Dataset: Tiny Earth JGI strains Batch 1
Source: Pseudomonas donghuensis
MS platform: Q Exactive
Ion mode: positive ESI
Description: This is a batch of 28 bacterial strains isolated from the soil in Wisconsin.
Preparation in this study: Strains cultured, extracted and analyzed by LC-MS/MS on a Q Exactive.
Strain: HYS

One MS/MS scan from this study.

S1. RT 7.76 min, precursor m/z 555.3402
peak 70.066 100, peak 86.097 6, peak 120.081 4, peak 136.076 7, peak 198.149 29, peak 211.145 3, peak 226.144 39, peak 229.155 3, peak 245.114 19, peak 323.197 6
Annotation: Low-mass fragments fit 136.076 C8H10NO+, 86.097 C5H12N+. Formula: undetermined. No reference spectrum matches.
